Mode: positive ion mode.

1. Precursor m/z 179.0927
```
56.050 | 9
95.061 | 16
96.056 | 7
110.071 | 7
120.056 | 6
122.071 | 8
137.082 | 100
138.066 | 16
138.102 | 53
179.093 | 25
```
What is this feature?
C8H11N4O+; most likely C8H10N4O as [M+H]+. No structure assigned. tR 22.2 min.
Peak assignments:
56.050 C3H6N+ (C5H5N3O lost)
95.061 C5H7N2+ (C3H4N2O lost)
96.056 C4H6N3+ (C4H5NO lost)
110.071 C5H8N3+ (C3H3NO lost)
120.056 C6H6N3+ (C2H5NO lost)
122.071 C6H8N3+ (C2H3NO lost)
137.082 C6H9N4+ (C2H2O lost)
138.066 C6H8N3O+ (C2H3N lost)
179.093 precursor

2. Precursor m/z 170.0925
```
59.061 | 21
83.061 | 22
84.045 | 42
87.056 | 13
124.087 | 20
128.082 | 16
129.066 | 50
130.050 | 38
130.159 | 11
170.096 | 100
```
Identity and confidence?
Precursor loses C2H2O to 128.082, CH2O2 to 124.087. Low-mass fragments fit 129.066 C5H9N2O2+, 128.082 C5H10N3O+, 87.056 C3H7N2O+, 84.045 C4H6NO+, 83.061 C4H7N2+, 59.061 C2H7N2+. No confident formula. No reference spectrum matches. tR 22.3 min.

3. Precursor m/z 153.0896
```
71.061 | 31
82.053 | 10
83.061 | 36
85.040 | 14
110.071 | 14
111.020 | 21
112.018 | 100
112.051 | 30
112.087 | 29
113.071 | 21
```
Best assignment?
Low-mass fragments fit 113.071 C5H9N2O+, 85.040 C3H5N2O+, 83.061 C4H7N2+. No confident formula. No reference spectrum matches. tR 22.1 min.

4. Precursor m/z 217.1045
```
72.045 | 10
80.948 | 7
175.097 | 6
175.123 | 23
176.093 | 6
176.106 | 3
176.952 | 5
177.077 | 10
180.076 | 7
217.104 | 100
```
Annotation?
No confident formula. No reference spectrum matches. tR 22.2 min.

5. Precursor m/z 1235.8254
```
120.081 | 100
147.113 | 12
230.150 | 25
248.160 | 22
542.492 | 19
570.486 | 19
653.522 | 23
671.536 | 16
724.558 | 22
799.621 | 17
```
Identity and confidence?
Low-mass fragments fit 147.113 C6H15N2O2+, 120.081 C8H10N+. No confident formula. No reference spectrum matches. tR 22.3 min.

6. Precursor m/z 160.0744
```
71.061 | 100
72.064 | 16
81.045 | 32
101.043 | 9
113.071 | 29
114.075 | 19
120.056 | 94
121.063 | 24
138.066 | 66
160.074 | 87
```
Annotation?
Low-mass fragments fit 81.045 C4H5N2+. No confident formula. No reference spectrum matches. tR 22.4 min.

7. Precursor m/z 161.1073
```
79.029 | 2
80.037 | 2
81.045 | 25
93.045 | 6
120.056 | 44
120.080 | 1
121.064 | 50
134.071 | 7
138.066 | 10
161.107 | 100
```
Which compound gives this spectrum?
Ion formula probably C10H13N2+. tR 22.2 min.

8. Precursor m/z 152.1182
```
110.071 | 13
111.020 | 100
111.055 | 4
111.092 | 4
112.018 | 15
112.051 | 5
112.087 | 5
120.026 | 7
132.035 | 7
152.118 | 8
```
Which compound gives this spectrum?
Ion formula probably C8H14N3+. May be an in-source fragment. Much of the strong signal is not assigned to this ion. tR 22.2 min.

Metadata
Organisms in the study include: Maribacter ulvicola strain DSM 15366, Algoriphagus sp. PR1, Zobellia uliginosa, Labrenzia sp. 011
Extract: SPE with methanol steps (20, 50, 100%)
Medium: marine broth
Title: SPE extracts of four marine bacteria cultured in marine broth
MassIVE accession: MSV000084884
